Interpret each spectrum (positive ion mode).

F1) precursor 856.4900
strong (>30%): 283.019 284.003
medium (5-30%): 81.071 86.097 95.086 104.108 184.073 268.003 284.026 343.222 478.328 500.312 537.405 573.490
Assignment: Fragments with one fitting formula: 95.086 C7H11+, 86.097 C5H12N+. Retention time: 5.7 min.

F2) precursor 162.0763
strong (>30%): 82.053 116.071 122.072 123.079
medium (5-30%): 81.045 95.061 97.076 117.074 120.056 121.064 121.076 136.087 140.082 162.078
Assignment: C6H12NO4+; most likely C6H11NO4 as [M+H]+. No structure assigned. Much of the strong signal is not assigned to this ion. Retention time: 6.4 min.

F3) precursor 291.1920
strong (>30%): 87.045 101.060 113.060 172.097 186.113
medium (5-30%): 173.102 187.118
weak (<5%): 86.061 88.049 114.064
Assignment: Fragments with one fitting formula: 113.060 C6H9O2+, 101.060 C5H9O2+, 87.045 C4H7O2+. Candidate ion formulas, none certain: C13H27N2O5+ (72% of fragment height). Retention time: 6.2 min.

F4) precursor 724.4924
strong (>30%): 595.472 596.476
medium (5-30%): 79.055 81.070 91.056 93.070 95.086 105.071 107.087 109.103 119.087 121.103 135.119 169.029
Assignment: Composition C40H71NO8P+; not identified further. Class: Glycerophospholipids. Retention time: 7.2 min.
Peak assignments: 79.055 = C6H7+; 81.070 = C6H9+; 93.070 = C7H9+; 95.086 = C7H11+

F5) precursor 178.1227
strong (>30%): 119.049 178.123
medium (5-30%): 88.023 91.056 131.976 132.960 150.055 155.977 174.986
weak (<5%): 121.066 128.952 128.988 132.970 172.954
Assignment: Composition C11H16NO+; not identified further. Retention time: 0.6 min.

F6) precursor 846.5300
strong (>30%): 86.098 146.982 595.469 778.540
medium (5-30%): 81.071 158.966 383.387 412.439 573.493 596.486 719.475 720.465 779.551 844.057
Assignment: Ion formula probably C45H78NNaO10P+. This ion alone may not settle the call. Retention time: 7.4 min.
Peak assignments: 146.982 = C2H5NaO4P+

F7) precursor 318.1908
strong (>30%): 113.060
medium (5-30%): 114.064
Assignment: C15H28NO6+; most likely C15H24O6 as [M+NH4]+. No structure assigned. Retention time: 6.6 min.
Candidates for C15H24O6 [M+NH4]+, with the chance of each: 2-[2-(2-prop-2-enoyloxypropoxy)propoxy]propyl prop-2-enoate, C=CC(=O)OCC(C)OCC(C)OCC(C)OC(=O)C=C (0.08); C=C(C)C(=O)OCCOCCCOCCOC(=O)C(=C)C (0.04); not listed (0.88)
Peak assignments: 113.060 = C6H9O2+

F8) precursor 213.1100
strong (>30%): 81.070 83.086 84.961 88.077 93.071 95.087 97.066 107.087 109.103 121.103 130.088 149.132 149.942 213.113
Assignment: Fragments with one fitting formula: 83.086 C6H11+. Retention time: 4.0 min.

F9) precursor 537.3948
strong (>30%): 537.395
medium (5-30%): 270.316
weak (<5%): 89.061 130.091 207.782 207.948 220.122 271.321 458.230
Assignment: Ion formula probably C35H53O4+. This scan alone may not settle the call. Retention time: 5.2 min.

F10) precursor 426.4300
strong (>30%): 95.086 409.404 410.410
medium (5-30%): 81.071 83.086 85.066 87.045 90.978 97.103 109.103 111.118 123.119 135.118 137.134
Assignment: Precursor loses NH3 to 409.404. Fragments with one fitting formula: 135.118 C10H15+, 95.086 C7H11+, 83.086 C6H11+. Retention time: 6.5 min.

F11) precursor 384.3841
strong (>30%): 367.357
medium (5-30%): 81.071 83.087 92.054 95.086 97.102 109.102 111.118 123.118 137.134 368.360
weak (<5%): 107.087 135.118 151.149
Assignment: Ion formula probably C24H50NO2+. This ion alone may not settle the call. Retention time: 6.1 min.
Peak assignments: 81.071 = C6H9+; 95.086 = C7H11+; 97.102 = C7H13+; 109.102 = C8H13+; 111.118 = C8H15+; 137.134 = C10H17+; 367.357 = C24H47O2+ (loss of NH3)

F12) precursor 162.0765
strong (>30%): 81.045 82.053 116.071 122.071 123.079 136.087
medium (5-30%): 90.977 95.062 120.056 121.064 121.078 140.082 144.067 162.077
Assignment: C6H12NO4+; most likely C6H11NO4 as [M+H]+. No structure assigned. Much of the strong signal is not assigned to this ion. Retention time: 7.4 min.

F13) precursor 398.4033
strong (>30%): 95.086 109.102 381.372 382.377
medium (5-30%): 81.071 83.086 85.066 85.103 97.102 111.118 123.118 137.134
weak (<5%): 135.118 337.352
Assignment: Fragments with one fitting formula: 109.102 C8H13+, 97.102 C7H13+, 95.086 C7H11+, 83.086 C6H11+, 81.071 C6H9+. Retention time: 6.2 min.

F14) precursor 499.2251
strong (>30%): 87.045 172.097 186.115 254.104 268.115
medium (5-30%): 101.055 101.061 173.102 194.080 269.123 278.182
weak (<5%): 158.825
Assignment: Fragments with one fitting formula: 87.045 C4H7O2+. Candidate ion formulas, none certain: C18H35N4O12+ (75% of fragment height). Retention time: 2.3 min.

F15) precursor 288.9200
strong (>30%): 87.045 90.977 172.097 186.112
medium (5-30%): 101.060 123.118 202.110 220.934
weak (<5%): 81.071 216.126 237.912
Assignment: Likely inorganic or metal-containing ion. This scan alone may not settle the call. Retention time: 2.6 min.

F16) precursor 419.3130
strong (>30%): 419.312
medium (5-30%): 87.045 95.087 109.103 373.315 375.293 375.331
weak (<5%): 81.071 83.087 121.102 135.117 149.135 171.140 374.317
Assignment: Fragments with one fitting formula: 135.117 C10H15+, 121.102 C9H13+, 95.087 C7H11+. Retention time: 5.8 min.

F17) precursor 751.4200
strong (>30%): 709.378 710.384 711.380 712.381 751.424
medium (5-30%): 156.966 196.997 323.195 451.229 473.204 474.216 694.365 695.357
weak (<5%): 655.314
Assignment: Precursor loses C3H6 to 709.378, C4H8 to 695.357. Retention time: 7.0 min.

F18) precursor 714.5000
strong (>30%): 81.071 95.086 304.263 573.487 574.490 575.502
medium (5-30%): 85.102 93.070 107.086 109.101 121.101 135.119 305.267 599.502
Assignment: Fragments with one fitting formula: 121.101 C9H13+, 109.101 C8H13+, 107.086 C8H11+, 95.086 C7H11+, 93.070 C7H9+, 85.102 C6H13+. Retention time: 5.7 min.

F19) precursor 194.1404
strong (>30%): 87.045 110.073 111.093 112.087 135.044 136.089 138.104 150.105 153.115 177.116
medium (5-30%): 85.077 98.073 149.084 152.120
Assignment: Composition C9H16N5+; not identified further. This ion alone may not settle the call. Retention time: 6.8 min.

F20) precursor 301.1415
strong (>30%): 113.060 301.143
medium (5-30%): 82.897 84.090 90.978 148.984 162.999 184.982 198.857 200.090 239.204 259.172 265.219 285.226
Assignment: Ion formula probably C16H22NaO4+. Retention time: 6.6 min.
Peak assignments: 113.060 = C6H9O2+; 301.143 = C16H22NaO4+ (precursor)

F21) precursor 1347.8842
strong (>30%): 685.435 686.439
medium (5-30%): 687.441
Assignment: Ion formula probably C84H126NaO8P2+. This ion alone may not settle the call. Much of the strong signal is not assigned to this ion. Retention time: 6.0 min.

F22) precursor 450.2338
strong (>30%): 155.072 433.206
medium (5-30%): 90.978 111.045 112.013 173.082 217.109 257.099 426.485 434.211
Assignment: Ion formula probably C20H36NO10+. This scan alone may not settle the call. Retention time: 0.6 min.

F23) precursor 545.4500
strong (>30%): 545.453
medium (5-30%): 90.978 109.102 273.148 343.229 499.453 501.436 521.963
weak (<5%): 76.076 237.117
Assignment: Fragments with one fitting formula: 109.102 C8H13+, 76.076 C3H10NO+. Retention time: 6.9 min.

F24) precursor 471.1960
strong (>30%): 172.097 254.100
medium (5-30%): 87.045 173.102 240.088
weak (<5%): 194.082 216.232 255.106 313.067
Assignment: Fragments with one fitting formula: 87.045 C4H7O2+. Candidate ion formulas, none certain: C21H31N2O10+ (84% of fragment height). Retention time: 2.2 min.

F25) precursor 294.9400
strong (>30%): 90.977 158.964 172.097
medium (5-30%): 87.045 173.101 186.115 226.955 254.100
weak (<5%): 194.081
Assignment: Likely inorganic or metal-containing ion. Retention time: 7.0 min.

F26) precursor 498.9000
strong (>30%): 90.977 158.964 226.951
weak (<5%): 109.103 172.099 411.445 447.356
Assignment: Likely salt cluster ion: C7H3O10F6Na6+. Retention time: 6.7 min.

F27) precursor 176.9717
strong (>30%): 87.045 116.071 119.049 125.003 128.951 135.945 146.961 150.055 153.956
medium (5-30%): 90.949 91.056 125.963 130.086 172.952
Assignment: Likely iron adduct ion: FeC3H7NO4+. This scan alone may not settle the call. Retention time: 0.7 min.

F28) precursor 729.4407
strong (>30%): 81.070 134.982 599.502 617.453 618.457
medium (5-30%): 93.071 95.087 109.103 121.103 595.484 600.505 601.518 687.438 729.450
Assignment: Fragments with one fitting formula: 81.070 C6H9+. Retention time: 6.0 min.

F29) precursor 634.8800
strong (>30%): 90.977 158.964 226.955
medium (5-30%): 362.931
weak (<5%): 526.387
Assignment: Likely inorganic or metal-containing ion. Retention time: 7.4 min.

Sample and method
Organism or sample type: Zea mays
Instrument: Q-Exactive
Study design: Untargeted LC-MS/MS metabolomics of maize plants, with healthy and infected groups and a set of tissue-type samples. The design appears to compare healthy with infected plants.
Health: healthy
Method: Q-Exactive LC-MS/MS
Data set: 3D-Maize I
